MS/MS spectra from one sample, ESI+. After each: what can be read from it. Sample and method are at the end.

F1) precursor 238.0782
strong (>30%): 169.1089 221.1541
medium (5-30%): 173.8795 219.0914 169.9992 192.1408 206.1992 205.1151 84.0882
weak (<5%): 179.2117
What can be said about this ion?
Tentative composition C11H10F2N3O+. This scan alone may not settle the call. Much of the strong signal is not assigned to this ion. RT 150 s.

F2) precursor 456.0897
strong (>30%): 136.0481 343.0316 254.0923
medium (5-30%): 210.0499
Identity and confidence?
Tentative formulas, best first: C14H22N3O12S+ 0.31. RT 157 s.

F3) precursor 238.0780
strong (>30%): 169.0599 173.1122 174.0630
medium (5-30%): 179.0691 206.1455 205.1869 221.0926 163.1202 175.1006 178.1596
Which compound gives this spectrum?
Neutral losses: CH2O2 + H2O to 174.0630. By mass alone: 169.0599 C7H9N2O3+. RT 158 s.

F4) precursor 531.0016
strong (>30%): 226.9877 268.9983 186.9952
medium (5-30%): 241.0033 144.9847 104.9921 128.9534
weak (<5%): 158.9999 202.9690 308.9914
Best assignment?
Likely inorganic or metal-containing ion. This scan alone may not settle the call. RT 168 s.

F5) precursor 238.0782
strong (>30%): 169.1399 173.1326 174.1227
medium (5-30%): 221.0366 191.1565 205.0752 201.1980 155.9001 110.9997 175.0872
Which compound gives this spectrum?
Ion formula C11H10F2N3O+; adduct and structure open. This scan alone may not settle the call. Much of the strong signal is not assigned to this ion. RT 170 s.

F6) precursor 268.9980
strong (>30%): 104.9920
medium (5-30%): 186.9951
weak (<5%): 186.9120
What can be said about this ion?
Likely salt cluster ion: C6H9O6Na4+. This scan alone may not settle the call. RT 170 s.

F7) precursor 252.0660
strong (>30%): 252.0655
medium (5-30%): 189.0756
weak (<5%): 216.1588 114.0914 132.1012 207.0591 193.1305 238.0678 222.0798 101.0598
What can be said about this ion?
By mass alone: 114.0914 C6H12NO+, 101.0598 C5H9O2+. RT 172 s.

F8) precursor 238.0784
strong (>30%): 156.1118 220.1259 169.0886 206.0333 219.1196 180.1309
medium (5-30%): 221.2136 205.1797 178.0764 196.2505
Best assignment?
Tentative composition C11H10F2N3O+. This scan alone may not settle the call. Much of the strong signal is not assigned to this ion. RT 180 s.

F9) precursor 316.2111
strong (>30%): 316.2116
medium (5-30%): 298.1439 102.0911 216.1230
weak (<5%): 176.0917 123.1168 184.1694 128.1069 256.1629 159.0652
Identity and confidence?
Tentative composition C16H30NO5+. RT 183 s.
Peak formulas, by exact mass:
102.0911 C5H12NO+
123.1168 C9H15+
176.0917 C7H14NO4+
184.1694 C11H22NO+
216.1230 C10H18NO4+
316.2116 precursor

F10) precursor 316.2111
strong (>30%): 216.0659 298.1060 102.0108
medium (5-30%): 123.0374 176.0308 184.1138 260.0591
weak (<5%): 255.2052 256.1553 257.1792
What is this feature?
Tentative composition C16H30NO5+. This scan alone may not settle the call. Much of the strong signal is not assigned to this ion. RT 184 s.

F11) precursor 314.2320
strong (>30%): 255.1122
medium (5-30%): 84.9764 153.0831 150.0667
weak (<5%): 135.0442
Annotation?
Ion formula C17H32NO4+; adduct and structure open. This scan alone may not settle the call. Much of the strong signal is not assigned to this ion. RT 185 s.

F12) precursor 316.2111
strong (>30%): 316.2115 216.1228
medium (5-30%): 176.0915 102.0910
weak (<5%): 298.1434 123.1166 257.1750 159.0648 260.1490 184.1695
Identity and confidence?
Tentatively COC(=O)CCC(=O)OCCN1C(C)(C)CC(O)CC1(C)C (C16H29NO5, [M+H]+). RT 192 s.
Peak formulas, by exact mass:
102.0910 C5H12NO+
123.1166 C9H15+
159.0648 C7H11O4+
176.0915 C7H14NO4+
216.1228 C10H18NO4+
257.1750 C14H25O4+ (loss of C2H5NO)
260.1490 C12H22NO5+ (loss of C4H8)
316.2115 precursor
Candidates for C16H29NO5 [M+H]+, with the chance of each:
COC(=O)CCC(=O)OCCN1C(C)(C)CC(O)CC1(C)C, p=0.63
C=C(CC(=O)OC)OOCCN1C(C)(C)CC(O)CC1(C)C, p=0.06
COC(=O)CCC(=O)OCCN1C(C)(C)CCC(O)C1(C)C, p=0.03
not listed, p=0.28

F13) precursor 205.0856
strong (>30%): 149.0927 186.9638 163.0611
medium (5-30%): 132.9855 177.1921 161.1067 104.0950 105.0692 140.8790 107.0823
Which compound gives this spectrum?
Tentative composition C12H13O3+. This scan alone may not settle the call. Much of the strong signal is not assigned to this ion. RT 198 s.

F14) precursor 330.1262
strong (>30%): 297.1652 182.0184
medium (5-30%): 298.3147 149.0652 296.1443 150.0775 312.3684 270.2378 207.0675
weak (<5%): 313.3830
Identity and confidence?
Ion formula C17H20N3O2S+; adduct and structure open. This scan alone may not settle the call. RT 201 s.

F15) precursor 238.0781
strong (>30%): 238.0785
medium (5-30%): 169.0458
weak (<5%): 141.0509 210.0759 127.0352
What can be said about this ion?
Tentatively Fc1ccc(C2(Cn3cncn3)CO2)c(F)c1 (C11H9F2N3O, [M+H]+). RT 206 s.
Peak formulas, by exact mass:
127.0352 C7H5F2+
141.0509 C8H7F2+ (loss of C3H3N3O)
169.0458 C9H7F2O+ (loss of C2H3N3)
238.0785 precursor
Candidates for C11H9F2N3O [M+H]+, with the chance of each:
Fc1ccc(C2(Cn3cncn3)CO2)c(F)c1, p=0.61
not listed, p=0.39

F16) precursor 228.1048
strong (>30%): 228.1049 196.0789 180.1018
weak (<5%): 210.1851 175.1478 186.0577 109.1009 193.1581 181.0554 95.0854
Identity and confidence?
Neutral losses: CH4O to 196.0789, CH4S to 180.1018. Tentative formulas, best first: C11H18NO2S+ 0.88. The first would be C11H17NO2S as [M+H]+. Assuming C11H18NO2S+: fragments: 196.0789 C10H14NOS+, 186.0577 C8H12NO2S+, 180.1018 C10H14NO2+. RT 211 s.

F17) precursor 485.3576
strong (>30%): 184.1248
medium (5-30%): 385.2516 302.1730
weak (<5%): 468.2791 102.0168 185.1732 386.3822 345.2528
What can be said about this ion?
Ion C26H49N2O6+, likely [M+H]+ of C26H48N2O6; structure open. This scan alone may not settle the call. RT 214 s.
Peak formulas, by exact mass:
184.1248 C14H16+•
Candidates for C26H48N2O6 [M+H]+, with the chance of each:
CC1(C)CC(OC(=O)CCC(=O)OC2CC(C)(C)N(CCO)C(C)(C)C2)CC(C)(C)N1CCO, p=0.40
CCON1C(C)(C)CC(OC(=O)CCC(=O)OC2CC(C)(C)N(OCC)C(C)(C)C2)CC1(C)C, p=0.04
not listed, p=0.56

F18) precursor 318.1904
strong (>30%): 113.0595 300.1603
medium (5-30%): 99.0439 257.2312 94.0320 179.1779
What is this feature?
Ion C15H28NO6+, likely [M+NH4]+ of C15H24O6; structure open. This scan alone may not settle the call. RT 222 s.
Peak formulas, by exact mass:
99.0439 C5H7O2+
113.0595 C6H9O2+

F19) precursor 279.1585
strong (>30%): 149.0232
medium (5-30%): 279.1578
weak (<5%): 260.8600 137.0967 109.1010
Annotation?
[M+H]+ of C16H22O4; a weak lead is Dibutyl phthalate, CCCCOC(=O)c1ccccc1C(=O)OCCCC or something close to it. RT 225 s.
Peak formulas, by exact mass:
149.0232 C8H5O3+
279.1578 precursor
Candidates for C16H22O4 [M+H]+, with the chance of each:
Dibutyl phthalate, CCCCOC(=O)c1ccccc1C(=O)OCCCC, p=0.51
Diisobutyl phthalate, CC(C)COC(=O)c1ccccc1C(=O)OCC(C)C, p=0.07
MEHP, CCCCC(CC)COC(=O)c1ccccc1C(=O)O, p=0.05
not listed, p=0.37

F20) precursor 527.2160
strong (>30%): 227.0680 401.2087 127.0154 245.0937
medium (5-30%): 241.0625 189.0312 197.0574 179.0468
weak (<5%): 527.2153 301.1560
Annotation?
Ion C22H41O10P2+, likely [M+H]+ of C22H40O10P2; structure open. RT 228 s.
Peak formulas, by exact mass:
127.0154 C2H8O4P+
179.0468 C6H12O4P+
189.0312 C7H10O4P+
197.0574 C6H14O5P+
227.0680 C7H16O6P+
241.0625 C11H14O4P+
245.0937 C11H18O4P+
401.2087 C20H34O6P+
527.2153 precursor
Candidates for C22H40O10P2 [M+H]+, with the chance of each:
COP(=O)(OC)OCC(CO)(CO)COP(=O)(OC)Oc1ccc(C(C)(C)C)cc1C(C)(C)C (in silico), p=0.14
not listed, p=0.86

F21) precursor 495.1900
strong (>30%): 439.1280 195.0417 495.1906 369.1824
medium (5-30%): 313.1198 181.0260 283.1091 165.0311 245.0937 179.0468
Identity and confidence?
Neutral losses: C4H8 to 439.1280. Tentative formulas, best first: C21H37O9P2+ 0.56. The first would be C21H36O9P2 as [M+H]+. Assuming C21H37O9P2+: main product ions: 439.1280 C17H29O9P2+, 369.1824 C19H30O5P+, 313.1198 C15H22O5P+, 283.1091 C14H20O4P+, 245.0937 C11H18O4P+, 195.0417 C6H12O5P+, 181.0260 C5H10O5P+, 179.0468 C6H12O4P+, 165.0311 C5H10O4P+. RT 229 s.

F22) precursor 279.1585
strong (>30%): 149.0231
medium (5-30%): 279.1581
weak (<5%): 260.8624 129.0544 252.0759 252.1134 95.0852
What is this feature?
[M+H]+ of C16H22O4; a weak lead is Dibutyl phthalate, CCCCOC(=O)c1ccccc1C(=O)OCCCC or something close to it. RT 234 s.
Peak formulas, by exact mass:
149.0231 C8H5O3+
279.1581 precursor
Candidates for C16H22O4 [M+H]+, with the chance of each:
Dibutyl phthalate, CCCCOC(=O)c1ccccc1C(=O)OCCCC, p=0.51
Diisobutyl phthalate, CC(C)COC(=O)c1ccccc1C(=O)OCC(C)C, p=0.07
MEHP, CCCCC(CC)COC(=O)c1ccccc1C(=O)O, p=0.05
not listed, p=0.37

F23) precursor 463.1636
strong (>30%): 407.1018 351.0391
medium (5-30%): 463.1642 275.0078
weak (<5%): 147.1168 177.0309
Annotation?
Neutral losses: C4H8 to 407.1018. Tentative formulas, best first: C20H33O8P2+ 0.15. RT 235 s.

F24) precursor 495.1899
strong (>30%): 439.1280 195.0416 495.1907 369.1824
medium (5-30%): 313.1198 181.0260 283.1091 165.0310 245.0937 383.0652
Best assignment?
Neutral losses: C4H8 to 439.1280. Tentative formulas, best first: C21H37O9P2+ 0.59. The first would be C21H36O9P2 as [M+H]+. Assuming C21H37O9P2+: fragments: 439.1280 C17H29O9P2+, 383.0652 C13H21O9P2+, 369.1824 C19H30O5P+, 313.1198 C15H22O5P+, 283.1091 C14H20O4P+, 245.0937 C11H18O4P+, 195.0416 C6H12O5P+, 181.0260 C5H10O5P+, 165.0310 C5H10O4P+. RT 236 s.

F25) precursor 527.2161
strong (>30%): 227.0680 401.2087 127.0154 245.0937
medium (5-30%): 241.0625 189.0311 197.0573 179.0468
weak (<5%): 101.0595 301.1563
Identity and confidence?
Ion C22H41O10P2+, likely [M+H]+ of C22H40O10P2; structure open. RT 238 s.
Peak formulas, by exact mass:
101.0595 C5H9O2+
127.0154 C2H8O4P+
179.0468 C6H12O4P+
189.0311 C7H10O4P+
197.0573 C6H14O5P+
227.0680 C7H16O6P+
241.0625 C11H14O4P+
245.0937 C11H18O4P+
401.2087 C20H34O6P+
Candidates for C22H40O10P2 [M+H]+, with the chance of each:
COP(=O)(OC)OCC(CO)(CO)COP(=O)(OC)Oc1ccc(C(C)(C)C)cc1C(C)(C)C (in silico), p=0.14
not listed, p=0.86

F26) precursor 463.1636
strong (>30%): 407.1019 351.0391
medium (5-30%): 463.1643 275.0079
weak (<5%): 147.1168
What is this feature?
Neutral losses: C4H8 to 407.1019. Tentative formulas, best first: C20H33O8P2+ 0.17. RT 244 s.

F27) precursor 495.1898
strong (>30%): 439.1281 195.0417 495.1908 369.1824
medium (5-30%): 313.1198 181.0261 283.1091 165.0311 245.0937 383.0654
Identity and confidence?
Neutral losses: C4H8 to 439.1281. Tentative formulas, best first: C21H37O9P2+ 0.59. The first would be C21H36O9P2 as [M+H]+. Assuming C21H37O9P2+: fragments: 439.1281 C17H29O9P2+, 383.0654 C13H21O9P2+, 369.1824 C19H30O5P+, 313.1198 C15H22O5P+, 283.1091 C14H20O4P+, 245.0937 C11H18O4P+, 195.0417 C6H12O5P+, 181.0261 C5H10O5P+, 165.0311 C5H10O4P+. RT 247 s.

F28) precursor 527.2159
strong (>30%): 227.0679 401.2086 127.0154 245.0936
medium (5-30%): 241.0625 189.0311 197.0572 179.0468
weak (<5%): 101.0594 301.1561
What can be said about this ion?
Ion C22H41O10P2+, likely [M+H]+ of C22H40O10P2; structure open. RT 247 s.
Peak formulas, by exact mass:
127.0154 C2H8O4P+
179.0468 C6H12O4P+
189.0311 C7H10O4P+
197.0572 C6H14O5P+
227.0679 C7H16O6P+
241.0625 C11H14O4P+
245.0936 C11H18O4P+
401.2086 C20H34O6P+
Candidates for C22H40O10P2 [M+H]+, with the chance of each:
COP(=O)(OC)OCC(CO)(CO)COP(=O)(OC)Oc1ccc(C(C)(C)C)cc1C(C)(C)C (in silico), p=0.14
not listed, p=0.86

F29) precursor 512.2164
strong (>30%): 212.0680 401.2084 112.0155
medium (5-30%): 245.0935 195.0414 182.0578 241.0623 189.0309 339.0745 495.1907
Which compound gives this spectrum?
Tentative formulas, best first: C21H40NO9P2+ 0.70. Assuming C21H40NO9P2+: assigned ions: 495.1907 C21H37O9P2+, 401.2084 C20H34O6P+, 339.0745 C12H21O7P2+, 245.0935 C11H18O4P+, 241.0623 C11H14O4P+, 212.0680 C6H15NO5P+, 195.0414 C6H12O5P+, 189.0309 C7H10O4P+, 182.0578 C5H13NO4P+. RT 250 s.

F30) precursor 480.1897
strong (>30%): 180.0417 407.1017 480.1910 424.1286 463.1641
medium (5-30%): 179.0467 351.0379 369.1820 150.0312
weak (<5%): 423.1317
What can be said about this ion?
Neutral losses: NH3 to 463.1641, C4H8 to 424.1286. RT 251 s.

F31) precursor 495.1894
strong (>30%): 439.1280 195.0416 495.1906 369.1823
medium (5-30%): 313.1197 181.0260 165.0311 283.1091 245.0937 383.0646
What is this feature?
Neutral losses: C4H8 to 439.1280. Tentative formulas, best first: C21H37O9P2+ 0.83. The first would be C21H36O9P2 as [M+H]+. Assuming C21H37O9P2+: peaks explained: 439.1280 C17H29O9P2+, 383.0646 C13H21O9P2+, 369.1823 C19H30O5P+, 313.1197 C15H22O5P+, 283.1091 C14H20O4P+, 245.0937 C11H18O4P+, 195.0416 C6H12O5P+, 181.0260 C5H10O5P+, 165.0311 C5H10O4P+. RT 257 s.

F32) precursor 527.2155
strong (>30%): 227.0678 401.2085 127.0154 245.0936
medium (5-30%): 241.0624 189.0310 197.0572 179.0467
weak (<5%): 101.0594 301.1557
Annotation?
Ion C22H41O10P2+, likely [M+H]+ of C22H40O10P2; structure open. RT 257 s.
Peak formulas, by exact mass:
101.0594 C5H9O2+
127.0154 C2H8O4P+
179.0467 C6H12O4P+
189.0310 C7H10O4P+
197.0572 C6H14O5P+
227.0678 C7H16O6P+
241.0624 C11H14O4P+
245.0936 C11H18O4P+
401.2085 C20H34O6P+
Candidates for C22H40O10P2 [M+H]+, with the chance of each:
COP(=O)(OC)OCC(CO)(CO)COP(=O)(OC)Oc1ccc(C(C)(C)C)cc1C(C)(C)C (in silico), p=0.14
not listed, p=0.86

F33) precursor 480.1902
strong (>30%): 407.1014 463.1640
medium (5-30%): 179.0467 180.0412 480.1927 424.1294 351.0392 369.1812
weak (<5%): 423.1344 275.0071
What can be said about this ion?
Neutral losses: NH3 to 463.1640, C4H8 to 424.1294. Tentative formulas, best first: C20H36NO8P2+ 0.15. RT 261 s.

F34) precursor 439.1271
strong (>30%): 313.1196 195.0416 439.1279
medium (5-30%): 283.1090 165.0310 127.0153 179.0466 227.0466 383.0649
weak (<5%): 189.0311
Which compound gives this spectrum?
Tentative formulas, best first: C17H29O9P2+ 0.46; C22H25NaO6P+ 0.23. RT 261 s.

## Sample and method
Organism or sample type: Homo sapiens
MS platform: LTQ Velos ETD
Preparation in this study: Modified Folch (MPLEx) extraction of 200 µL CSF; lipids reconstituted in methanol, CSH C18 UPLC, Velos-ETD Orbitrap, positive mode, HCD and CID fragmentation.
Method: lipidomics LC-MS/MS positive mode
Material: cerebrospinal fluid
Clinical group: undiagnosed disease patient or family member
Dataset: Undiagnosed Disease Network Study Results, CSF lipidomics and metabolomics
